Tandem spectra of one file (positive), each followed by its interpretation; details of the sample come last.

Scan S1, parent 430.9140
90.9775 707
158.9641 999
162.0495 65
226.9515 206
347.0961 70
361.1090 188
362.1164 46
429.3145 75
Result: Reads as salt cluster ion (C6H6O12Na7+). Estimated probability 0.84. Eluted at 11.9 min.

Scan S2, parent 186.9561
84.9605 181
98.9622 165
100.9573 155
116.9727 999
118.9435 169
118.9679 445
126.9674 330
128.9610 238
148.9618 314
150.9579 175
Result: Likely inorganic or metal-containing ion. Estimated probability 0.80. Eluted at 13.1 min.

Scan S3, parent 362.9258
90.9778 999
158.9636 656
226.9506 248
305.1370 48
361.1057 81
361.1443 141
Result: Likely inorganic or metal-containing ion. Estimated probability 0.80. Eluted at 11.9 min.

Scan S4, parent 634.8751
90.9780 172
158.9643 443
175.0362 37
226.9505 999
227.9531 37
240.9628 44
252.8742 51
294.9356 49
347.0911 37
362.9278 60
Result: Likely inorganic or metal-containing ion. Estimated probability 0.80. Eluted at 12.3 min.

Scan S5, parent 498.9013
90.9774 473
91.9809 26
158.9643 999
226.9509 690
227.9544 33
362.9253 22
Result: Reads as salt cluster ion (C7H3O10F6Na6+). Estimated probability 0.96. Eluted at 12.5 min.

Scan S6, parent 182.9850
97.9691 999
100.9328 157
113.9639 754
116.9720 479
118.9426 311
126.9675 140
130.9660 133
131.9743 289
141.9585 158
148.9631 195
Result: Likely inorganic or metal-containing ion. Estimated probability 0.80. Eluted at 13.1 min.

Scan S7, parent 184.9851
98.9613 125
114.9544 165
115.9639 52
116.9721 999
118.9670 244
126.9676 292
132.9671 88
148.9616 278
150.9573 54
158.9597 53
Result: Likely inorganic or metal-containing ion. Estimated probability 0.80. Eluted at 12.6 min.

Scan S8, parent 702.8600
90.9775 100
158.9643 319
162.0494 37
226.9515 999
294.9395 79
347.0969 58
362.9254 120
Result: Reads as salt cluster ion (C7H14O21P2Na9+). A better scan would help confirm this. Estimated probability 0.70. Eluted at 12.3 min.

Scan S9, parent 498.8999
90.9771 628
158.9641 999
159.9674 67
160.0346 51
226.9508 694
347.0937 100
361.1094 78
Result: Reads as salt cluster ion (C7H3O10F6Na6+). Estimated probability 0.96. Eluted at 11.9 min.

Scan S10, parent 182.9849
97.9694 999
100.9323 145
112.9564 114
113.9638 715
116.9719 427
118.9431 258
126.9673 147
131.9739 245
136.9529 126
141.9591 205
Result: Likely inorganic or metal-containing ion. Estimated probability 0.80. Eluted at 13.1 min.

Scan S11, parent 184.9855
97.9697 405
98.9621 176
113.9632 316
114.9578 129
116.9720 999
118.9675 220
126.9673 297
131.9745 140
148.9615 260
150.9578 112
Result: Likely inorganic or metal-containing ion. Estimated probability 0.80. Eluted at 12.8 min.

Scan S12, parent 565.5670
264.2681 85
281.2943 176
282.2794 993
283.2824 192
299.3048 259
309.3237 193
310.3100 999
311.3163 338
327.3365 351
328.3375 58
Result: Likely N-[2-(hexadecanoylamino)ethyl]octadecanamide, CCCCCCCCCCCCCCCCCC(=O)NCCNC(=O)CCCCCCCCCCCCCCC or a close isomer (C36H72N2O2, [M+H]+). Class: Fatty Acyls. Estimated probability 0.73. Eluted at 10.7 min.
Chance of each structure for C36H72N2O2 [M+H]+: N-[2-(hexadecanoylamino)ethyl]octadecanamide, CCCCCCCCCCCCCCCCCC(=O)NCCNC(=O)CCCCCCCCCCCCCCC 73%; none of these 27%
Peak assignments: 264.2681: C18H34N+; 282.2794: C18H36NO+; 310.3100: C20H40NO+; 327.3365: C20H43N2O+

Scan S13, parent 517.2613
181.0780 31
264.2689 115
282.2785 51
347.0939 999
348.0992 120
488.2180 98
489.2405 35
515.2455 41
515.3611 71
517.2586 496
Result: Formula candidates: C32H38ClN2O2+ 0.69. The first would be C32H37ClN2O2 as [M+H]+. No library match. Eluted at 11.1 min.

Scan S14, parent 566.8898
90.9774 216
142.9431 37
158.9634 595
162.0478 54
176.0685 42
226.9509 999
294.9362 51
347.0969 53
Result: Likely inorganic or metal-containing ion. Estimated probability 0.80. Eluted at 11.8 min.

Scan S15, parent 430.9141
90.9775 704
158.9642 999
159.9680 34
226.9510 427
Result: Reads as salt cluster ion (C6H6O12Na7+). Estimated probability 0.84. Eluted at 12.5 min.

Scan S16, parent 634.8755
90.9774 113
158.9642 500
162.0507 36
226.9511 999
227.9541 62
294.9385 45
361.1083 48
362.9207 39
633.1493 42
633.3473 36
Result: Likely inorganic or metal-containing ion. Estimated probability 0.80. Eluted at 12.2 min.

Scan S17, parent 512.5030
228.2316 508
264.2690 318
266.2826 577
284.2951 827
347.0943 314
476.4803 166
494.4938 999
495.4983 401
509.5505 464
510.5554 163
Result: A weak lead: Cer 32:0;O2, C32H65NO3, [M+H]+. A better scan would help confirm this. Estimated probability 0.63. Eluted at 10.6 min.
Peak assignments: 228.2316: C14H30NO+; 264.2690: C18H34N+; 284.2951: C18H38NO+; 494.4938: C32H64NO2+ loss of H2O

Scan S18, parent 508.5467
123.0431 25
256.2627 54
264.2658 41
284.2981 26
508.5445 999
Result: Composition C34H70NO+; not identified further. A better scan would help confirm this. Eluted at 10.1 min.

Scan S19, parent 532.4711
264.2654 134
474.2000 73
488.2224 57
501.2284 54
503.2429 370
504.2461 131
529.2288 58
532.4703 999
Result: Composition C32H63NNaO3+; not identified further. This ion alone may not settle the call. Eluted at 10.5 min.

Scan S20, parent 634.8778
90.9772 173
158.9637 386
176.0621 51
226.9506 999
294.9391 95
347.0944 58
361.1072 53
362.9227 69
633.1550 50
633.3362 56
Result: Likely inorganic or metal-containing ion. Estimated probability 0.80. Eluted at 12.2 min.

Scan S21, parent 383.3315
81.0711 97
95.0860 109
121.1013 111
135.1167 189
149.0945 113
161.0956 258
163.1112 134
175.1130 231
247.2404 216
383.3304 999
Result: [M+H]+ of C27H42O; best candidate, uncertain: CC(C)CCCC(C)C1CCC2C3=CC=C4CC(=O)CCC4(C)C3CCC21C. Class: Steroids and steroid derivatives. Estimated probability 0.64. Eluted at 10.6 min.
Chance of each structure for C27H42O [M+H]+: CC(C)CCCC(C)C1CCC2C3=CC=C4CC(=O)CCC4(C)C3CCC21C 64%; 3,5-cholestadien-7-one, CC(C)CCCC(C)C1CCC2C3C(=O)C=C4C=CCCC4(C)C3CCC12C 10%; none of these 26%
Peak assignments: 95.0860: C7H11+; 121.1013: C9H13+; 135.1167: C10H15+; 161.0956: C11H13O+; 163.1112: C11H15O+; 383.3304: C27H43O+ precursor

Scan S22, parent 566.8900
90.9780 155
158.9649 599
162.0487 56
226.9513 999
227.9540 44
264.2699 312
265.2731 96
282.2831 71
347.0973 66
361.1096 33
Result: Likely inorganic or metal-containing ion. Estimated probability 0.80. Eluted at 12.0 min.

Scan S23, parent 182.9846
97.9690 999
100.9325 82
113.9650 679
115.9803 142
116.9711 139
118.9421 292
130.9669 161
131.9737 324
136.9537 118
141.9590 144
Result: Likely inorganic or metal-containing ion. Estimated probability 0.80. Eluted at 13.6 min.

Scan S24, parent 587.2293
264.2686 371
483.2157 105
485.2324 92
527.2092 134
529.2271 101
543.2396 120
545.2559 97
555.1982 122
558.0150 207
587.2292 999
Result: Neutral losses: CO2 to 543.2396, C2H4O2 to 527.2092. Formula: undetermined. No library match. Eluted at 10.1 min.

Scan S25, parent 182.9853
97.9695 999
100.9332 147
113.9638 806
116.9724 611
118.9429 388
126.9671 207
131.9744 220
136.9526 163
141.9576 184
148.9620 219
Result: Likely inorganic or metal-containing ion. Estimated probability 0.80. Eluted at 13.0 min.

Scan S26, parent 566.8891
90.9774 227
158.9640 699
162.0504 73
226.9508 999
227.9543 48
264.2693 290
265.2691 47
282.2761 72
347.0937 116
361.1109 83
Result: Likely inorganic or metal-containing ion. Estimated probability 0.80. Eluted at 12.0 min.

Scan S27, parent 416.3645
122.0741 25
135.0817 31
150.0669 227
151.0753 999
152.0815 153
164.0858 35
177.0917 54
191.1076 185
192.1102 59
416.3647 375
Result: Formula candidates: C24H51NO2P+ 0.09. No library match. Eluted at 10.5 min.

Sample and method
Species: Kyphosus vaigiensis
Acquired on: maXis
Preparation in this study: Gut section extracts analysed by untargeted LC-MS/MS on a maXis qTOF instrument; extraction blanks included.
Sample metadata: treatment: wild diet; setting: wild-caught; material: gut (foregut or midgut)
Study: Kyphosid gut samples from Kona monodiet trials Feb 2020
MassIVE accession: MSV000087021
